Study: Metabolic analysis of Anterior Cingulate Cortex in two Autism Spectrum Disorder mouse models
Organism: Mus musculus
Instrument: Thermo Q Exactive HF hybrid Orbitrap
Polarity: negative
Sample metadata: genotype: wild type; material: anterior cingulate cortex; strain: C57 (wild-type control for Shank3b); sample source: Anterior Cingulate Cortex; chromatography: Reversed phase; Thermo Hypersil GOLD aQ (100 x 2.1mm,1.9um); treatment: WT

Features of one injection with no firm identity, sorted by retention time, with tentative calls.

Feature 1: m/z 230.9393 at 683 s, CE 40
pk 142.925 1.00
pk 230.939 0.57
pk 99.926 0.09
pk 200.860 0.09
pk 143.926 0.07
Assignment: Likely inorganic or metal-containing ion.

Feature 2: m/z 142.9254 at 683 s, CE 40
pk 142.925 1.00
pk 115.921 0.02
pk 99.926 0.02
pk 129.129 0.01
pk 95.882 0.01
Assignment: Tentative composition C3BrN2-. A better scan would help confirm this.

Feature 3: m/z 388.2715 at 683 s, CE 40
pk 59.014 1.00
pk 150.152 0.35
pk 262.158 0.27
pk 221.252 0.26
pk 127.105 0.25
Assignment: Tentative composition C20H38NO6-. Some main peaks are unassigned, so the spectrum may be mixed.

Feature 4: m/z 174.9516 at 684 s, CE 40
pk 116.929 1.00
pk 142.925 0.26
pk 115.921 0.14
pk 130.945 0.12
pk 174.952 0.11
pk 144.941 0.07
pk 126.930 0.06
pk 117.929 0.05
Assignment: Likely inorganic or metal-containing ion.

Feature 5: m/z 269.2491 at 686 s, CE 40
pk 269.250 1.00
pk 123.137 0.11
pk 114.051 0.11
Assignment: Tentative composition C17H33O2-. A better scan would help confirm this.

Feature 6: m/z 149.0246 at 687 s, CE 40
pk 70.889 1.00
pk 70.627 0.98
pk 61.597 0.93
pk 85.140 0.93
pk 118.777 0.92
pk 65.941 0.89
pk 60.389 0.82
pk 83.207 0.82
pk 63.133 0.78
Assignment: Tentative composition C8H5O3-. A better scan would help confirm this. Some main peaks are unassigned, so the spectrum may be mixed.

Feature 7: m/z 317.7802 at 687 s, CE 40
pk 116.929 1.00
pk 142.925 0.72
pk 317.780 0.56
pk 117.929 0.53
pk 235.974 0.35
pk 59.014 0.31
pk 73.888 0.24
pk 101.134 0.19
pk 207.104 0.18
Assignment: Likely inorganic or metal-containing ion. The spectrum may be mixed.

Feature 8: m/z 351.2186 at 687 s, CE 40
pk 271.207 1.00 C19H27O- loss of CH4O4
pk 189.129 0.91 C13H17O- loss of C7H14O4
pk 315.198 0.59 C20H27O3- loss of 2 H2O
pk 233.119 0.53 C14H17O3- loss of C6H14O2
pk 302.698 0.15
Assignment: [M-H]- of C20H32O5; probably Prostaglandin E2, CCCCCC(O)C=CC1C(O)CC(=O)C1CC=CCCCC(=O)O or a near isomer. Likely class: Fatty Acyls.
Candidates for C20H32O5 [M-H]-, with the chance of each: Prostaglandin E2, CCCCCC(O)C=CC1C(O)CC(=O)C1CC=CCCCC(=O)O, p=0.48; CCCCCC(O)C=CC1C(O)CC2COC(=CCCCC(=O)O)C21, p=0.16; PGI2, CCCCCC(O)C=CC1C(O)CC2OC(=CCCCC(=O)O)CC21, p=0.07; Prostaglandin H2, CCCCCC(O)C=CC1C2CC(OO2)C1CC=CCCCC(=O)O, p=0.05; CCCCCC(O)C=CC1C(O)C2OC2C1CC=CCCCC(=O)O, p=0.03; none of these, p=0.21
